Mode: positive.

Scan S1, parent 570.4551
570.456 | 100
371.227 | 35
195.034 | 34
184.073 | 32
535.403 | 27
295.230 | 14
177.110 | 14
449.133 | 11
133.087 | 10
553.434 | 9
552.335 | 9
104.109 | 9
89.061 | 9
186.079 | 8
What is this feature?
Mass differences fit NH3 to 553.434. Small ions: 133.087 C6H13O3+. Possible markers: 133.087 (polyethylene glycol unit). No formula scored well. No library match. It comes off at 1.2 min.

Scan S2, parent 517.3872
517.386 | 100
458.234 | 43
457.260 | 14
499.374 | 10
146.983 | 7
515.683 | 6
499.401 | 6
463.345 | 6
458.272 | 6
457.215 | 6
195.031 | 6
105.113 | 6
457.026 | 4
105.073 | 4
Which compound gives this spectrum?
Ion formula probably C32H53O5+. This ion alone may not settle the call. It comes off at 1.3 min.

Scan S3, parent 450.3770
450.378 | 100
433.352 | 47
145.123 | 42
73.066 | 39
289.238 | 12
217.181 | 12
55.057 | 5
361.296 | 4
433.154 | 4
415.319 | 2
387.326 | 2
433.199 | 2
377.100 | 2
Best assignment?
Tentatively 1,6,11,16,21,26-hexaoxacyclotriacontane, C1CCOCCCCOCCCCOCCCCOCCCCOCCCCOC1 (C24H48O6, [M+NH4]+). A better scan would help confirm this. It comes off at 1.4 min.
Peak formulas, by exact mass: m/z 145.123 C8H17O2+; m/z 217.181 C12H25O3+; m/z 289.238 C16H33O4+; m/z 361.296 C20H41O5+; m/z 433.352 C24H49O6+; m/z 450.378 precursor
Chance of each structure for C24H48O6 [M+NH4]+: 0.56 1,6,11,16,21,26-hexaoxacyclotriacontane, C1CCOCCCCOCCCCOCCCCOCCCCOCCCCOC1; 0.44 something else

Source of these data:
Organism or sample type: Homo sapiens
Study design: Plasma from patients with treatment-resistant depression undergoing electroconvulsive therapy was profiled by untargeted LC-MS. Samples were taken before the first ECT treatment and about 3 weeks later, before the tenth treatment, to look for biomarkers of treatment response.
Material: blood plasma
Treatment: electroconvulsive therapy
Clinical group: treatment-resistant depression
Time: about 3 weeks, before tenth ECT
Method: QTOF positive mode
Dataset: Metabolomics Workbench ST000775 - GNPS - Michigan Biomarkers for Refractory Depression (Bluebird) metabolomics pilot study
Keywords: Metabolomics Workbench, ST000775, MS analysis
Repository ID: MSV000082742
